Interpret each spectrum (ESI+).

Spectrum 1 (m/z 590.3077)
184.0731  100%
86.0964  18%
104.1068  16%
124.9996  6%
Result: Tentative composition C28H49NO10P+. Confidence 0.75. RT 3.9 min.
Annotated peaks: 86.0964 = C5H12N+; 104.1068 = C5H14NO+; 124.9996 = C2H6O4P+; 184.0731 = C5H15NO4P+

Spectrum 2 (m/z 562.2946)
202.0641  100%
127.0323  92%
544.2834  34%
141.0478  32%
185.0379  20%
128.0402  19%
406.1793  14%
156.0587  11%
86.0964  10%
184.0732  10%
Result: Ranked ion formulas (unconfirmed): C29H44N3O6S+, score 0.38. Precursor loses H2O to 544.2834. Small ions: 86.0964 C5H12N+. RT 3.9 min.

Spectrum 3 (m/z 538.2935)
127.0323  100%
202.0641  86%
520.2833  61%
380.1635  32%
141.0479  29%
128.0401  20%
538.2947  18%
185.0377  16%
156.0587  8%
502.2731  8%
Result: Tentative composition C27H44N3O6S+. Confidence 0.70. RT 3.9 min.
Annotated peaks: 127.0323 = C5H7N2S+; 141.0479 = C6H9N2S+; 156.0587 = C6H10N3S+; 380.1635 = C18H26N3O4S+; 502.2731 = C27H40N3O4S+ (loss of 2 H2O); 520.2833 = C27H42N3O5S+ (loss of H2O); 538.2947 = precursor

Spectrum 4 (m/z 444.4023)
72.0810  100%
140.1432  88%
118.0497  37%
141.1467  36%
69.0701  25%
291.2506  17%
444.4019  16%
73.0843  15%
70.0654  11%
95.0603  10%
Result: Ion C29H51N2O+, likely [M+H]+ of C29H50N2O; structure open. The selected precursor is its M+1 isotope peak. Confidence 0.82. RT 4.0 min.

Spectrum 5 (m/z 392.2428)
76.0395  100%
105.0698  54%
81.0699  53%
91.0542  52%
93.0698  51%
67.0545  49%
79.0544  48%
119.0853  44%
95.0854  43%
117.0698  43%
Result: A weak lead: FA 20:5;O2 amide of glycine, C22H33NO5, [M+H]+. Confidence 0.71. RT 4.0 min.
Annotated peaks: 67.0545 = C5H7+; 76.0395 = C2H6NO2+; 79.0544 = C6H7+; 81.0699 = C6H9+; 91.0542 = C7H7+; 93.0698 = C7H9+; 95.0854 = C7H11+; 105.0698 = C8H9+; 117.0698 = C9H9+; 119.0853 = C9H11+

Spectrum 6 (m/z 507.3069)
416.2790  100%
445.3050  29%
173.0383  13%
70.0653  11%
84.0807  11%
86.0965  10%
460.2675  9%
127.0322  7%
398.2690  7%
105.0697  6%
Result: Ranked ion formulas (unconfirmed): C27H43N2O7+, score 0.10. Small ions: 105.0697 C8H9+, 86.0965 C5H12N+, 84.0807 C5H10N+, 70.0653 C4H8N+. RT 4.0 min.

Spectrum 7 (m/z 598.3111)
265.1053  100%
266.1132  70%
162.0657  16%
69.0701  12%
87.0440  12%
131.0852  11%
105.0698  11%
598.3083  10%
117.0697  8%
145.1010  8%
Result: Ranked ion formulas (unconfirmed): C32H44N3O8+, score 0.22. Small ions: 145.1010 C11H13+, 117.0697 C9H9+, 105.0698 C8H9+, 87.0440 C4H7O2+, 69.0701 C5H9+. RT 4.0 min.

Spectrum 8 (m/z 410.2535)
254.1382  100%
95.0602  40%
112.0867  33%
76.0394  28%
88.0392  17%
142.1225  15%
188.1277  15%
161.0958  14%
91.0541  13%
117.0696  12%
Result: Tentative composition C22H36NO6+. Confidence 0.70. RT 4.0 min.
Annotated peaks: 76.0394 = C2H6NO2+; 88.0392 = C3H6NO2+; 91.0541 = C7H7+; 117.0696 = C9H9+; 142.1225 = C8H16NO+; 161.0958 = C11H13O+; 188.1277 = C9H18NO3+; 254.1382 = C13H20NO4+

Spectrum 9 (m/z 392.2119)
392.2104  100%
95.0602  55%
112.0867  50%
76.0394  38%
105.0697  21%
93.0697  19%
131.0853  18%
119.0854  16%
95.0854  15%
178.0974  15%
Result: Small ions: 119.0854 C9H11+, 112.0867 C5H10N3+, 105.0697 C8H9+, 95.0854 C7H11+, 95.0602 C5H7N2+, 93.0697 C7H9+, 76.0394 C2H6NO2+. RT 4.0 min.

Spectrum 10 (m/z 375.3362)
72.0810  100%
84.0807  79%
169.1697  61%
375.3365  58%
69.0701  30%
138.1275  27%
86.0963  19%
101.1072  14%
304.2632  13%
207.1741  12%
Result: Ion C24H43N2O+, likely [M+H]+ of C24H42N2O; structure open. Confidence 0.86. RT 4.1 min.
Annotated peaks: 69.0701 = C5H9+; 72.0810 = C4H10N+; 84.0807 = C5H10N+; 86.0963 = C5H12N+; 101.1072 = C5H13N2+; 138.1275 = C9H16N+; 169.1697 = C10H21N2+; 207.1741 = C14H23O+; 304.2632 = C20H34NO+ (loss of C4H9N); 375.3365 = precursor

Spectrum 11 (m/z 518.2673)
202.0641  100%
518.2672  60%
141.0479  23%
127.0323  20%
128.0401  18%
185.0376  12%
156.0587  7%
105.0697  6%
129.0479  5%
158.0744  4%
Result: Ranked ion formulas (unconfirmed): C27H40N3O5S+, score 0.64. The first would be C27H39N3O5S as [M+H]+. Under C27H40N3O5S+: peaks explained: 158.0744 C6H12N3S+, 156.0587 C6H10N3S+, 141.0479 C6H9N2S+, 129.0479 C5H9N2S+, 127.0323 C5H7N2S+, 105.0697 C8H9+. RT 4.1 min.

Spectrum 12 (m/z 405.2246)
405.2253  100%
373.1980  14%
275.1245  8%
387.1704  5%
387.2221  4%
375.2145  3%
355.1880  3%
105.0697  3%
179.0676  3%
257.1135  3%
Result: Precursor loses CH2O to 375.2145, CH4O to 373.1980. Small ions: 105.0697 C8H9+. RT 4.1 min.

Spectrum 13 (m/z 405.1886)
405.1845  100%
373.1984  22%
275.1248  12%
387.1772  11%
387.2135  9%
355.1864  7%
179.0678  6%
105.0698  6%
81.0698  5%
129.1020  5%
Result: Precursor loses H2O to 387.1772. Small ions: 129.1020 C6H13N2O+, 105.0698 C8H9+, 81.0698 C6H9+. RT 4.1 min.

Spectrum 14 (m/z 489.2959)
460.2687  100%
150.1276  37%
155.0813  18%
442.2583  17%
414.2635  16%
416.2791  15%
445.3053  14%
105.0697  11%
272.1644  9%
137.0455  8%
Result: Tentative composition C27H41N2O6+. Confidence 0.55. RT 4.1 min.
Annotated peaks: 105.0697 = C8H9+; 150.1276 = C10H16N+; 155.0813 = C7H11N2O2+; 272.1644 = C17H22NO2+; 414.2635 = C25H36NO4+ (loss of C2H5NO2); 416.2791 = C25H38NO4+ (loss of C2H3NO2); 442.2583 = C26H36NO5+ (loss of CH5NO); 445.3053 = C26H41N2O4+ (loss of CO2); 460.2687 = C26H38NO6+ (loss of CH3N)

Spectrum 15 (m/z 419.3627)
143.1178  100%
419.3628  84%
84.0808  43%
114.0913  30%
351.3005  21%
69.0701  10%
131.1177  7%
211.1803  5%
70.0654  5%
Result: Ion C26H47N2O2+, likely [M+H]+ of C26H46N2O2; structure open. Confidence 0.76. RT 4.2 min.
Annotated peaks: 69.0701 = C5H9+; 70.0654 = C4H8N+; 84.0808 = C5H10N+; 114.0913 = C6H12NO+; 131.1177 = C6H15N2O+; 143.1178 = C7H15N2O+; 211.1803 = C12H23N2O+; 351.3005 = C21H39N2O2+ (loss of C5H8); 419.3628 = precursor

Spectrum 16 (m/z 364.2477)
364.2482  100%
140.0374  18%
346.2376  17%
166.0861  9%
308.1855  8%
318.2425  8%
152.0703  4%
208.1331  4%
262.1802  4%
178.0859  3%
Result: Composition C21H34NO4+; not identified further. Confidence 1.00. RT 4.2 min.
Annotated peaks: 152.0703 = C8H10NO2+; 166.0861 = C9H12NO2+; 178.0859 = C10H12NO2+; 208.1331 = C12H18NO2+; 262.1802 = C16H24NO2+; 308.1855 = C17H26NO4+ (loss of C4H8); 318.2425 = C20H32NO2+ (loss of CH2O2); 346.2376 = C21H32NO3+ (loss of H2O); 364.2482 = precursor

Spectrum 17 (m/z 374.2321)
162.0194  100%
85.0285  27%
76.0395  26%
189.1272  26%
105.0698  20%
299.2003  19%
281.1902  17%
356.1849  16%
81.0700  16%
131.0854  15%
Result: Tentative composition C22H32NO4+. Confidence 0.55. RT 4.2 min.
Annotated peaks: 76.0395 = C2H6NO2+; 81.0700 = C6H9+; 85.0285 = C4H5O2+; 105.0698 = C8H9+; 189.1272 = C13H17O+; 281.1902 = C20H25O+ (loss of C2H7NO3); 299.2003 = C20H27O2+ (loss of C2H5NO2)

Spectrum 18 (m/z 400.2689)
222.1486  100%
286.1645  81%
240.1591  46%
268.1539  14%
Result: Tentative composition C21H38NO6+. Confidence 0.55. RT 4.3 min.
Annotated peaks: 222.1486 = C13H20NO2+; 240.1591 = C13H22NO3+; 268.1539 = C14H22NO4+; 286.1645 = C14H24NO5+

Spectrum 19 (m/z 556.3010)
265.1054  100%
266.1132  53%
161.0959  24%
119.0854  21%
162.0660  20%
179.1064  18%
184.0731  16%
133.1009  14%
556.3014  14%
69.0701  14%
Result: Ranked ion formulas (unconfirmed): C30H42N3O7+, score 0.69. The first would be C30H41N3O7 as [M+H]+. Under C30H42N3O7+: main product ions: 266.1132 C12H16N3O4+, 179.1064 C11H15O2+, 162.0660 C8H8N3O+, 161.0959 C11H13O+, 133.1009 C10H13+, 119.0854 C9H11+, 69.0701 C5H9+. RT 4.3 min.

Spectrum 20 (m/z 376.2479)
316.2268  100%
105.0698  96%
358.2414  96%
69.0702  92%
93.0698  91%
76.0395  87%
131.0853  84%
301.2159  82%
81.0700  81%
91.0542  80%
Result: Precursor loses C2H4O2 to 316.2268, C2H5NO2 to 301.2159. Small ions: 105.0698 C8H9+, 93.0698 C7H9+, 91.0542 C7H7+, 81.0700 C6H9+, 76.0395 C2H6NO2+, 69.0702 C5H9+. Often a marker: 91.0542 (benzyl or tropylium); isomers are possible. RT 4.3 min.

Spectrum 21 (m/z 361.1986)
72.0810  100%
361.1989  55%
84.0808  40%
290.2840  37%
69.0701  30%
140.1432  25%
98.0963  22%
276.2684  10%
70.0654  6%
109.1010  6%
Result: Small ions: 140.1432 C9H18N+, 109.1010 C8H13+, 98.0963 C6H12N+, 84.0808 C5H10N+, 72.0810 C4H10N+, 70.0654 C4H8N+, 69.0701 C5H9+. Often a marker: 84.0808 (lysine or pipecolate immonium); isomers are possible. RT 4.3 min.

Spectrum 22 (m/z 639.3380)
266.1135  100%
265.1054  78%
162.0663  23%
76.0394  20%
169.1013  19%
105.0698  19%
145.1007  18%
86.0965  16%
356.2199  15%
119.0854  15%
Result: Small ions: 169.1013 C13H13+, 145.1007 C11H13+, 119.0854 C9H11+, 105.0698 C8H9+, 86.0965 C5H12N+, 76.0394 C2H6NO2+. RT 4.3 min.

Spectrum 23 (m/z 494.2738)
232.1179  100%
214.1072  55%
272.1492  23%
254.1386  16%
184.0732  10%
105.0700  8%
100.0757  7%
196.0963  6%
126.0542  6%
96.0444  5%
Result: Small ions: 105.0700 C8H9+, 100.0757 C5H10NO+. RT 4.3 min.

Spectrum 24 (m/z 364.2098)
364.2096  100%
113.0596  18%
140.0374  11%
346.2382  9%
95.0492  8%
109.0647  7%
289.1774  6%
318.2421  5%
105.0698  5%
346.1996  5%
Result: Precursor loses H2O to 346.1996, C2H5NO2 to 289.1774. Small ions: 113.0596 C6H9O2+, 109.0647 C7H9O+, 105.0698 C8H9+, 95.0492 C6H7O+. RT 4.3 min.

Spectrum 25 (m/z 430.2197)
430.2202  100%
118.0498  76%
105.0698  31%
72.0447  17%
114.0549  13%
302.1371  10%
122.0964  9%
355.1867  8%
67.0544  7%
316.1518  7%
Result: Tentative composition C19H37KNO7+. This ion alone may not settle the call. Confidence 0.71. RT 4.4 min.
Annotated peaks: 67.0544 = C5H7+; 72.0447 = C3H6NO+; 105.0698 = C8H9+; 114.0549 = C5H8NO2+; 118.0498 = C4H8NO3+; 122.0964 = C8H12N+; 316.1518 = C13H27KNO5+; 355.1867 = C17H32KO5+ (loss of C2H5NO2); 430.2202 = precursor

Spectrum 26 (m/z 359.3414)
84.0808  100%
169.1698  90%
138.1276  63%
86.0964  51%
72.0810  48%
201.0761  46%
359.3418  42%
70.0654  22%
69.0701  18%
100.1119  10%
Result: Ion C24H43N2+, likely [M+H]+ of C24H42N2; structure open. Likely class: Organonitrogen compounds. Confidence 0.79. RT 4.4 min.
Annotated peaks: 69.0701 = C5H9+; 70.0654 = C4H8N+; 72.0810 = C4H10N+; 84.0808 = C5H10N+; 86.0964 = C5H12N+; 100.1119 = C6H14N+; 138.1276 = C9H16N+; 169.1698 = C10H21N2+; 359.3418 = precursor

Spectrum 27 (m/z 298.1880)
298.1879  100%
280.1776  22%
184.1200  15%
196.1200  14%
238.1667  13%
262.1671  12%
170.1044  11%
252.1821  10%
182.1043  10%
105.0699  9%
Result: Tentative composition C20H25O2+. The selected precursor is its M+1 isotope peak. RT 4.5 min.

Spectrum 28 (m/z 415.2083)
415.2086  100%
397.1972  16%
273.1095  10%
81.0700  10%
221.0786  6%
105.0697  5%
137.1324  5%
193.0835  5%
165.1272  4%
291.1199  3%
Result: Tentative composition C22H32NaO6+. Confidence 0.81. RT 4.5 min.
Annotated peaks: 81.0700 = C6H9+; 105.0697 = C8H9+; 137.1324 = C10H17+; 165.1272 = C11H17O+; 193.0835 = C9H14NaO3+; 221.0786 = C10H14NaO4+; 273.1095 = C14H18NaO4+; 291.1199 = C14H20NaO5+; 397.1972 = C22H30NaO5+ (loss of H2O); 415.2086 = precursor

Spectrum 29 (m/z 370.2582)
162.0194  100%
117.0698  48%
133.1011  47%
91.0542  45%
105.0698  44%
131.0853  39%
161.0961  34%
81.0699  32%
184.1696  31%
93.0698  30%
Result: Composition C20H36NO5+; not identified further. Confidence 1.00. RT 4.5 min.
Annotated peaks: 81.0699 = C6H9+; 91.0542 = C7H7+; 93.0698 = C7H9+; 105.0698 = C8H9+; 117.0698 = C9H9+; 133.1011 = C10H13+; 161.0961 = C11H13O+; 184.1696 = C11H22NO+

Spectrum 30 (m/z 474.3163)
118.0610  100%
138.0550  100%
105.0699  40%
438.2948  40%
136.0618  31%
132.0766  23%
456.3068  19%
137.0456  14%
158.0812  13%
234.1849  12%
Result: Precursor loses H2O to 456.3068, 2 H2O to 438.2948. Small ions: 158.0812 C7H12NO3+, 138.0550 C7H8NO2+, 137.0456 C5H5N4O+, 136.0618 C5H6N5+, 105.0699 C8H9+. Often a marker: 136.0618 (protonated adenine); isomers are possible. RT 4.5 min.

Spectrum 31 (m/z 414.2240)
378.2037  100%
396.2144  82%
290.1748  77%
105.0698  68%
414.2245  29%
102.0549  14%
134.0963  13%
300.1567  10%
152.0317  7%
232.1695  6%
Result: Ranked ion formulas (unconfirmed): C22H33NNaO5+, score 0.33. Precursor loses H2O to 396.2144, 2 H2O to 378.2037. Small ions: 134.0963 C9H12N+, 105.0698 C8H9+, 102.0549 C4H8NO2+. RT 4.5 min.

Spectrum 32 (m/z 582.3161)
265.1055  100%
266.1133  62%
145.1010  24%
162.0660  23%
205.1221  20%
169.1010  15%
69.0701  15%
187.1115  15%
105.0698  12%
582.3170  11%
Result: Ranked ion formulas (unconfirmed): C32H44N3O7+, score 0.62. The first would be C32H43N3O7 as [M+H]+. Under C32H44N3O7+: fragments: 266.1133 C12H16N3O4+, 205.1221 C13H17O2+, 187.1115 C13H15O+, 169.1010 C13H13+, 162.0660 C8H8N3O+, 145.1010 C11H13+, 105.0698 C8H9+, 69.0701 C5H9+. RT 4.6 min.

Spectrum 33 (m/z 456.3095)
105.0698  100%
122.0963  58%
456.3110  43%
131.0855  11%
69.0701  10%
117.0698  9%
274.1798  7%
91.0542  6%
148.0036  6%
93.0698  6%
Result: Ranked ion formulas (unconfirmed): C28H42NO4+, score 0.65. The first would be C28H41NO4 as [M+H]+. Under C28H42NO4+: assigned ions: 274.1798 C17H24NO2+, 122.0963 C8H12N+, 117.0698 C9H9+, 105.0698 C8H9+, 93.0698 C7H9+, 91.0542 C7H7+, 69.0701 C5H9+. RT 4.7 min.

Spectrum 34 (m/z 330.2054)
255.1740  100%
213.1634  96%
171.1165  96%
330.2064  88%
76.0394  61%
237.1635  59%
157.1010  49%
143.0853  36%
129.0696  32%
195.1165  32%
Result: Tentative composition C20H28NO3+. Confidence 0.53. RT 4.7 min.
Annotated peaks: 76.0394 = C2H6NO2+; 129.0696 = C10H9+; 143.0853 = C11H11+; 157.1010 = C12H13+; 171.1165 = C13H15+; 195.1165 = C15H15+; 213.1634 = C16H21+; 237.1635 = C18H21+ (loss of C2H7NO3); 255.1740 = C18H23O+ (loss of C2H5NO2); 330.2064 = precursor

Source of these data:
Source given for the study: environmental samples
Mass spectrometer: Q Exactive
Study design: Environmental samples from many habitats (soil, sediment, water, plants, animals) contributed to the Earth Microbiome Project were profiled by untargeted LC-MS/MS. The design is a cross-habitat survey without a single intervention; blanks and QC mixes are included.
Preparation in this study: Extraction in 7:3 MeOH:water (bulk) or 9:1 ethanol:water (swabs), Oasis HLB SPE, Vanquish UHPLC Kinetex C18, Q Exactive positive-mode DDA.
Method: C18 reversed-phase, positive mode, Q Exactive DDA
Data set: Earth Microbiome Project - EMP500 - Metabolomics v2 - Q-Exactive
